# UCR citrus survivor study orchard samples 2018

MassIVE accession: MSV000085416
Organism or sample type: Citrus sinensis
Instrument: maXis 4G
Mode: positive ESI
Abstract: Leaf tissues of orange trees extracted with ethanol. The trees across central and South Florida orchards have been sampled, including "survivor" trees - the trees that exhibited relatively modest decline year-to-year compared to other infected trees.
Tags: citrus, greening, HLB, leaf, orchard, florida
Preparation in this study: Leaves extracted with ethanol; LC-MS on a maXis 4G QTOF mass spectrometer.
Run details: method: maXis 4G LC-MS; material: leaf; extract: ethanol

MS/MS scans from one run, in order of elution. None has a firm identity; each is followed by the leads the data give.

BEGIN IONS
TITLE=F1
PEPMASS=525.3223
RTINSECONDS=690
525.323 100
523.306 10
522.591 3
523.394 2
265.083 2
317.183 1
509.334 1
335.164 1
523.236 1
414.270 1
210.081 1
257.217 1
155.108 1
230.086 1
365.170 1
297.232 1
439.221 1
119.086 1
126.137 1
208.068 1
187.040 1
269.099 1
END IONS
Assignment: Low-mass fragments fit 119.086 C9H11+.

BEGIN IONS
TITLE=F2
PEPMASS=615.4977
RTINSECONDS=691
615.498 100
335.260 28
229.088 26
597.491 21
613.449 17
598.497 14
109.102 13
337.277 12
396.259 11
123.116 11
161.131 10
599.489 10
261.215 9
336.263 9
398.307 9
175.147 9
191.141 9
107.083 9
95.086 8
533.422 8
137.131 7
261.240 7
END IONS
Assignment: Composition C39H67O5+; not identified further.

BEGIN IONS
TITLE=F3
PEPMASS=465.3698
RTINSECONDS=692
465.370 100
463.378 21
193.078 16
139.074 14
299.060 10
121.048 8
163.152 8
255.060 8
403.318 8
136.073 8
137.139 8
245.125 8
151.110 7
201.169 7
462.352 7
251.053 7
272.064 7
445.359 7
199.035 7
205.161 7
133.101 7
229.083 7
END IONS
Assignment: Low-mass fragments fit 133.101 C10H13+.

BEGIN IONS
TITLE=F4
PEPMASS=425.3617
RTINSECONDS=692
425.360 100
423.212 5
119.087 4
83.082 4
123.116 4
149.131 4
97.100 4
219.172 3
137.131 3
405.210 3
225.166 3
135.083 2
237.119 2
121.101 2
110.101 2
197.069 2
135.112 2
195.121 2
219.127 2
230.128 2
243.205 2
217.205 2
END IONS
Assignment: Ion formula probably C26H49O4+. This scan alone may not settle the call.

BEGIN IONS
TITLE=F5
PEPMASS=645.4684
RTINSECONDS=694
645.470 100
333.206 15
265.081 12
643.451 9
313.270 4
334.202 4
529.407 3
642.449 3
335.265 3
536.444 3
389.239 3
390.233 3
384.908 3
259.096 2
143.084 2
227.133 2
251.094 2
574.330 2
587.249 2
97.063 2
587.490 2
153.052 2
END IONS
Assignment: Ion formula probably C37H66NaO7+. This scan alone may not settle the call.

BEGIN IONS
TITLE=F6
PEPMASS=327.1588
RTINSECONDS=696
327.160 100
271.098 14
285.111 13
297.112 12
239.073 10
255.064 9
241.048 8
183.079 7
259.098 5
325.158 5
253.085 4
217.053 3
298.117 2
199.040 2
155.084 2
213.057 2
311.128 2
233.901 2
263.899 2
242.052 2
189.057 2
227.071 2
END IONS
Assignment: Composition C20H23O4+; not identified further. This scan alone may not settle the call.

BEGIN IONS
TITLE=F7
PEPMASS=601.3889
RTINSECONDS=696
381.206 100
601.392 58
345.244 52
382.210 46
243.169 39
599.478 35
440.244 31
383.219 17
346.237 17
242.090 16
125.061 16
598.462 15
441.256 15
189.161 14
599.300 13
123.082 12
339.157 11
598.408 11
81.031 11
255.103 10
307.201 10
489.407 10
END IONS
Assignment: No confident match or formula.

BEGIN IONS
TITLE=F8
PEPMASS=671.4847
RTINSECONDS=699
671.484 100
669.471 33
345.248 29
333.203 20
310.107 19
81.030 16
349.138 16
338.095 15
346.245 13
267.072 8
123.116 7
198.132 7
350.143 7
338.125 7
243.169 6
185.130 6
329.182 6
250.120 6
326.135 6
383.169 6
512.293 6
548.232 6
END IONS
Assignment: Low-mass fragments fit 123.116 C9H15+.

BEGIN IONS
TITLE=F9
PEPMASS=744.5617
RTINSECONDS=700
568.529 100 C35H70NO4+
550.519 71 C35H68NO3+
569.533 54
551.521 32
324.324 22 C21H42NO+
306.317 19
744.569 13 C41H78NO10+ precursor
244.229 10
570.544 10 C35H72NO4+
532.508 8 C35H66NO2+
307.312 5
552.528 5
727.560 4
111.116 4
308.321 3
211.091 3
726.540 3
533.508 3
197.079 3
245.228 3
85.065 3
179.102 3
END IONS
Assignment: Ion C41H78NO10+, likely [M+H]+ of C41H77NO10; structure open. Class: Sphingolipids.
Chance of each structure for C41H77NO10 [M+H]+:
  CCCCCCCCCCCCC(O)C(=O)NC(COC1OC(C(=O)O)C(O)C(O)C1O)C(O)CCCCCCCCCC1CC1CCCCCC 30%
  CCCCCCCCCCCCC(O)C(=O)NC(COC1OC(C(=O)O)C(O)C(O)C1O)C(O)CCCCCCCCCC1(CCCCCC)CC1 4%
  something else 66%

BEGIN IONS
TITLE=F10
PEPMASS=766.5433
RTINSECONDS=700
766.545 100 C41H77NNaO10+ precursor
590.510 17 C35H69NNaO4+
354.128 12
746.583 11
286.066 11
195.105 10
325.272 10
467.267 10
181.089 9 C13H11N+•
764.598 9
177.129 8
279.199 8 C20H25N+•
366.123 8
173.065 8
517.259 8
180.081 8 C13H10N+
250.093 8 C9H16NO7+
175.113 8
178.998 8
591.509 8
165.056 8 C12H7N+•
209.084 8 C14H11NO+•
END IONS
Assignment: Tentatively CCCCCC=CCCCCCCCCCC(O)C(COC1OC(C(=O)O)C(O)C(O)C1O)NC(=O)C(O)CCCCCCCCCCCCCC or a related isomer (C41H77NO10, [M+Na]+). This ion alone may not settle the call.

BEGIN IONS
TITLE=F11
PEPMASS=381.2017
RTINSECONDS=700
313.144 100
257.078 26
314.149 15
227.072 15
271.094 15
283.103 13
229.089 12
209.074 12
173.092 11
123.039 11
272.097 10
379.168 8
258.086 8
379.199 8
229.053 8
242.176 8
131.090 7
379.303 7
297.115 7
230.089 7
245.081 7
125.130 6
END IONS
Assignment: Ion formula probably C22H30NaO4+. This scan alone may not settle the call.

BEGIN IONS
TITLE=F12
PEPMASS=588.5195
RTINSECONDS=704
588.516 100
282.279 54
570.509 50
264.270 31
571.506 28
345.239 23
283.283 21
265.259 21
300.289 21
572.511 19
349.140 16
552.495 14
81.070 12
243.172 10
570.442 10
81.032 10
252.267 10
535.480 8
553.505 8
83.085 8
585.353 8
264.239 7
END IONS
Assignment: Ion formula probably C34H70NO6+.

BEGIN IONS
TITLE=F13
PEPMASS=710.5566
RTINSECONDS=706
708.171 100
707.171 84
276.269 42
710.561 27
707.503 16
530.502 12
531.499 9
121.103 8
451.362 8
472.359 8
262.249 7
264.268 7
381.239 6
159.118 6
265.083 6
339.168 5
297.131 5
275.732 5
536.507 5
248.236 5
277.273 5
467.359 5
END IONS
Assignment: Composition C41H76NO8+; not identified further. This scan alone may not settle the call. Much of the strong signal is not assigned to this ion.

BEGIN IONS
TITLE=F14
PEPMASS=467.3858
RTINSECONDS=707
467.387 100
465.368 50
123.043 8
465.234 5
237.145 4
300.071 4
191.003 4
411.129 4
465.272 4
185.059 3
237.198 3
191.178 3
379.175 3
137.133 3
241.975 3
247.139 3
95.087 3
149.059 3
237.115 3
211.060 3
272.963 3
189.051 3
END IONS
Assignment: Ion formula probably C30H52NaO2+.

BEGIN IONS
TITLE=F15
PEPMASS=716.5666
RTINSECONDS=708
554.515 100 C34H68NO4+
536.503 77 C34H66NO3+
555.518 42
282.280 29 C18H36NO+
537.501 25 C38H65O+
262.253 15 C18H32N+
556.529 13 C34H70NO4+
267.060 12
161.132 11 C12H17+
281.080 11
300.285 10
264.270 10
518.498 10
325.140 9
713.156 9
338.104 8
713.565 8
220.178 7
538.549 7
219.184 7
393.296 7
291.167 7
END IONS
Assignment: Ion C40H78NO9+, likely [M+H]+ of C40H77NO9; structure open. Class: Sphingolipids.

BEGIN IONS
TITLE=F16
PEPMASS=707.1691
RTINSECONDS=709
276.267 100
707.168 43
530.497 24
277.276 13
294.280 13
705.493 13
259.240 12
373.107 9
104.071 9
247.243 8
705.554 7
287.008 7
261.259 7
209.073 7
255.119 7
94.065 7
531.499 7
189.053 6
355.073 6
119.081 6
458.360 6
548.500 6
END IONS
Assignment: Low-mass fragments fit 119.081 C4H11N2O2+, 104.071 C4H10NO2+, 94.065 C6H8N+.

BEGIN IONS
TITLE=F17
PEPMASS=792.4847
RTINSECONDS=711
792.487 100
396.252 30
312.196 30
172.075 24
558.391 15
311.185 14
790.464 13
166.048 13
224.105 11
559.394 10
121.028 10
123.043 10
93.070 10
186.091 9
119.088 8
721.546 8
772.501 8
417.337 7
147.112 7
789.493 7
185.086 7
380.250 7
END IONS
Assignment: Low-mass fragments fit 147.112 C6H15N2O2+, 93.070 C7H9+.

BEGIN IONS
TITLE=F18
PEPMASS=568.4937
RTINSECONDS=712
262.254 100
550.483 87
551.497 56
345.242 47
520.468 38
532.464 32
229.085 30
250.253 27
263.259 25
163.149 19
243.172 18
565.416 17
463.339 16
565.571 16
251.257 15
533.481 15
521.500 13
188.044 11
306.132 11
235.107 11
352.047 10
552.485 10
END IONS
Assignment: Composition C34H66NO5+; not identified further.

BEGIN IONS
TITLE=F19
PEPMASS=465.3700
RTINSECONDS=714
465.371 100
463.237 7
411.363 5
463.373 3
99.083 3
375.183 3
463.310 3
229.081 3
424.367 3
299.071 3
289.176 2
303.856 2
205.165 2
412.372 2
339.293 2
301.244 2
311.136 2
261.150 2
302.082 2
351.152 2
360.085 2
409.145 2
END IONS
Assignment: No confident match or formula.

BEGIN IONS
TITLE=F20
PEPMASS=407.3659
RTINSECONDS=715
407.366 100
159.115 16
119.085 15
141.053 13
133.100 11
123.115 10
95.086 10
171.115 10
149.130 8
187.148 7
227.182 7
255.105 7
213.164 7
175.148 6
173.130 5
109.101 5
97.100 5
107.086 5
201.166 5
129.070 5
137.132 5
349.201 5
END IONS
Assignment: Ion formula probably C30H47+. This ion alone may not settle the call.

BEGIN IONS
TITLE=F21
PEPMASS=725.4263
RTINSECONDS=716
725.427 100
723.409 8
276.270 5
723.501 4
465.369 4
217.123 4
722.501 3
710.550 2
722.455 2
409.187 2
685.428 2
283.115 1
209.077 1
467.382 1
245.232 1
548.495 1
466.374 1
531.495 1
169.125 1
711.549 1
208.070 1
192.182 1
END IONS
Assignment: Ion formula probably C42H61O10+. This scan alone may not settle the call.

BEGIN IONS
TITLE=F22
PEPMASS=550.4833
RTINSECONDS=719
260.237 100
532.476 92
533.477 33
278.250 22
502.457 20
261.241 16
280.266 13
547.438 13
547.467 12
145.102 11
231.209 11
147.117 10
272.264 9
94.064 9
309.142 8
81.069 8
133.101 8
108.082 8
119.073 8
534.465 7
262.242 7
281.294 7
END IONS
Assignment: A weak lead: Cer 34:3;O3, C34H63NO4, [M+H]+.
